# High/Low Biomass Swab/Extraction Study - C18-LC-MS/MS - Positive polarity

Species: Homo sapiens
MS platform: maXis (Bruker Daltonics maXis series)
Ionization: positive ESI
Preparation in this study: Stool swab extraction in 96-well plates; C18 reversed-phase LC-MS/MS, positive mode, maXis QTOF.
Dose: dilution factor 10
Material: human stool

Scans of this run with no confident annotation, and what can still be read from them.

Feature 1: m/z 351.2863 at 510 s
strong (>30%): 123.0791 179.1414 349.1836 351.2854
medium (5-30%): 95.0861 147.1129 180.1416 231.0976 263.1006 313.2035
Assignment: Best ion formula, uncertain: C20H40NaO3+. Another ion of the same compound would help confirm this. Much of the strong signal is not assigned to this ion.

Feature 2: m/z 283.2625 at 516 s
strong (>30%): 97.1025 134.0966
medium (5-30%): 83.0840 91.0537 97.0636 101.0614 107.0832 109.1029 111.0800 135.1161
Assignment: Best ion formula, uncertain: C18H35O2+. Much of the strong signal is not assigned to this ion.

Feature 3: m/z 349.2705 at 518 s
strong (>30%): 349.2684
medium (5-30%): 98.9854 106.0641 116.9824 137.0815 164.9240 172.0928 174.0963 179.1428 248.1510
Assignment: Best ion formula, uncertain: C20H38NaO3+. Another ion of the same compound would help confirm this.

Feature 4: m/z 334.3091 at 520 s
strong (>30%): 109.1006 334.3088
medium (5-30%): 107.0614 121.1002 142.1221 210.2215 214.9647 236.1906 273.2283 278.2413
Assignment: Best ion formula, uncertain: C22H40NO+.

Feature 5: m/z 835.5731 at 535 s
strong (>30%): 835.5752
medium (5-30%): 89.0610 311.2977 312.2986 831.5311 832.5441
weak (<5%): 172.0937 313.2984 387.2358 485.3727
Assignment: The ion is C42H84NaO14+. Another ion of the same compound would help confirm this.

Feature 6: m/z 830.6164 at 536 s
strong (>30%): 311.2928 [C20H39O2+]
medium (5-30%): 121.1057 133.0826 177.1079 309.2750 310.2872 312.2981 313.3028 828.4800 830.6248 [C42H88NO14+ precursor]
Assignment: [M+NH4]+ of C42H84O14; a weak lead is CCCCCCCCCCCCCCCCCC(=O)OCCOCCOCCOCCOCCOCCOCCOCCOCCOCCOCCOCCO or something close to it. Class: Fatty Acyls. This scan alone may not settle the call.
Chance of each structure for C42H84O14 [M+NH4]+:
CCCCCCCCCCCCCCCCCC(=O)OCCOCCOCCOCCOCCOCCOCCOCCOCCOCCOCCOCCO: 68%
none of these: 32%

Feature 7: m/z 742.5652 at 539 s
strong (>30%): 311.2934 [C20H39O2+]
medium (5-30%): 133.0839 309.2784 [C20H37O2+] 312.2951 742.5626 [C38H80NO12+ precursor]
weak (<5%): 89.0582 177.1094 254.1004 313.2995 725.5401 [C38H77O12+]
Assignment: [M+NH4]+ of C38H76O12; a weak lead is CCCCCCCCCCCCCCCCCC(=O)OCCOCCOCCOCCOCCOCCOCCOCCOCCOCCO or something close to it. Class: Fatty Acyls.
Chance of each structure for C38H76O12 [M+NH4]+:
CCCCCCCCCCCCCCCCCC(=O)OCCOCCOCCOCCOCCOCCOCCOCCOCCOCCO: 65%
none of these: 35%

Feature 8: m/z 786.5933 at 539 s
strong (>30%): 311.2932 [C20H39O2+]
medium (5-30%): 133.0861 [C6H13O3+] 184.0714 [C9H12O4+•] 309.2813 311.2519 312.2982 524.5014 726.5558 769.5485 784.5635
Assignment: [M+NH4]+ of C40H80O13; a weak lead is CCCCCCCCCCCCCCCCCC(=O)OCCOCCOCCOCCOCCOCCOCCOCCOCCOCCOCCO or something close to it. This scan alone may not settle the call.
Chance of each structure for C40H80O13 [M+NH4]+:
CCCCCCCCCCCCCCCCCC(=O)OCCOCCOCCOCCOCCOCCOCCOCCOCCOCCOCCO: 59%
none of these: 41%

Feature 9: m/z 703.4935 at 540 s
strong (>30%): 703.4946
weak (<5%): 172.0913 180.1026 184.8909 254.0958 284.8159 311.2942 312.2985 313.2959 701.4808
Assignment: Best ion formula, uncertain: C36H72NaO11+. Another ion of the same compound would help confirm this.

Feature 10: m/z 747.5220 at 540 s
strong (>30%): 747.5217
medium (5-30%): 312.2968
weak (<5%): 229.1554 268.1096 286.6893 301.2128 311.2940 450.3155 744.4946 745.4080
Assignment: The ion is C38H76NaO12+. Another ion of the same compound would help confirm this.

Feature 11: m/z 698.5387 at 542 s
strong (>30%): 311.2936 [C20H39O2+]
medium (5-30%): 97.0682 172.0970 [C8H14NO3+] 177.1154 254.0981 280.1298 309.2759 [C20H37O2+] 312.2967 468.3666
weak (<5%): 133.0836
Assignment: Ion C36H76NO11+, likely [M+NH4]+ of C36H72O11; structure open. Class: Fatty Acyls.
Chance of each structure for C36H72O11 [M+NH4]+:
CCCCCCCCCCCCCCCCCC(=O)OCCOCCOCCOCCOCCOCCOCCOCCOCCO: 44%
CCCCCCCCCCCC(=O)OCCOCCOCCOCCOCCOCCOCCOCCOCCOCCCCCC: 5%
none of these: 51%

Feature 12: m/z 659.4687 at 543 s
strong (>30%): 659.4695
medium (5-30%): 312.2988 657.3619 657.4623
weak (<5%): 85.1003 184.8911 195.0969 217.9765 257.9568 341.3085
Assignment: Best ion formula, uncertain: C34H68NaO10+. Another ion of the same compound would help confirm this.

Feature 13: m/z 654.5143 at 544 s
strong (>30%): 311.2921 [C20H39O2+] 312.2977
medium (5-30%): 89.0614 177.1180 267.1177 302.2238 309.2788 [C20H37O2+] 400.7308 463.3647 652.3524
Assignment: [M+NH4]+ of C34H68O10; a weak lead is CCCCCCCCCCCCCCCCCC(=O)OCCOCCOCCOCCOCCOCCOCCOCCO or something close to it.
Chance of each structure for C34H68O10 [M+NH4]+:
CCCCCCCCCCCCCCCCCC(=O)OCCOCCOCCOCCOCCOCCOCCOCCO: 40%
CC(C)CCCCCCCCCCCCCCC(=O)OCCOCCOCCOCCOCCOCCOCCOCCO: 4%
none of these: 56%

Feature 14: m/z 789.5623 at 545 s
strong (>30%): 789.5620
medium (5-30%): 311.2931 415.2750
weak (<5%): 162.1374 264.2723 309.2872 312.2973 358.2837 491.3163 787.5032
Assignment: The ion is C48H78NaO7+. Another ion of the same compound would help confirm this.

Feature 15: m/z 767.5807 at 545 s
strong (>30%): 357.2774 [C24H37O2+] 358.2816
medium (5-30%): 175.1456 189.1611 195.1395 243.2103 [C18H27+] 247.1652 337.3067 [C22H41O2+] 339.2685 [C24H35O+] 765.4898
Assignment: [M+H]+ of C48H78O7; a weak lead is CC(CCC(=O)OC1CCC2(C)C(CCC3C2CC(O)C2(C)C(C(C)CCC(=O)O)CCC32)C1)C1CCC2C3CCC4CC(O)CCC4(C)C3CC(O)C12C or something close to it. Class: Steroids and steroid derivatives.

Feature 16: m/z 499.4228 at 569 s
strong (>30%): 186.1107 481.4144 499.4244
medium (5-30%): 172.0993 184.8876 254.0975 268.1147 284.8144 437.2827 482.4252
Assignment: Best ion formula, uncertain: C32H55N2O2+. This scan alone may not settle the call.

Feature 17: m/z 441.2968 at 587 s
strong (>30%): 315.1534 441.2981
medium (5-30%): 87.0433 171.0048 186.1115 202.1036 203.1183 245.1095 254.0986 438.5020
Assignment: Best ion formula, uncertain: C26H42NaO4+.

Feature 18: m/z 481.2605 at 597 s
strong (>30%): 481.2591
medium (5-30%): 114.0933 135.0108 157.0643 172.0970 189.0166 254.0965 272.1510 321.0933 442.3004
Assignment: Small ions: 172.0970 C8H14NO3+. Formula: undetermined. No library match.

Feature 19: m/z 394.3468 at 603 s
strong (>30%): 394.3471 [C28H44N+ precursor]
medium (5-30%): 134.0964 [C9H12N+] 323.2568
weak (<5%): 135.1001 170.0960 322.2517 [C23H32N+] 324.2644
Assignment: [M+H]+ of C28H43N, probably DODPA, CC(C)(C)CC(C)(C)c1ccc(Nc2ccc(C(C)(C)CC(C)(C)C)cc2)cc1. Class: Benzene and substituted derivatives.
Chance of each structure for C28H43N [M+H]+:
DODPA, CC(C)(C)CC(C)(C)c1ccc(Nc2ccc(C(C)(C)CC(C)(C)C)cc2)cc1: 71%
CCCCCC(C)(C)c1ccc(Nc2ccc(C(C)(C)CCCCC)cc2)cc1: 12%
CCC(C)(C)C(C)(C)c1ccc(Nc2ccc(C(C)(C)C(C)(C)CC)cc2)cc1: 4%
none of these: 13%

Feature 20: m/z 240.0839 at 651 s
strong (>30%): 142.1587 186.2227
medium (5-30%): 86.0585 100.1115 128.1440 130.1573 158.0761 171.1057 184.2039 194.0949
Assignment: Small ions: 100.1115 C6H14N+. Formula: undetermined. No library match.

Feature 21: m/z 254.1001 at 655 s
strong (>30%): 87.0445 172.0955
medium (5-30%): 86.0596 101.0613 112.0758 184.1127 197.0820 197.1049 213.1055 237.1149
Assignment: Small ions: 112.0758 C6H10NO+, 87.0445 C4H7O2+, 86.0596 C4H8NO+. Tentative formulas, best first: C12H16NO5+ 0.18. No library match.

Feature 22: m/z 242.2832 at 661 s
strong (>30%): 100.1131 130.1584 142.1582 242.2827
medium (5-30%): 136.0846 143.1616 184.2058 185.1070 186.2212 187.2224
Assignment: Tentatively Tetrabutylammonium, CCCC[N+](CCCC)(CCCC)CCCC (C16H36N, [M]+).
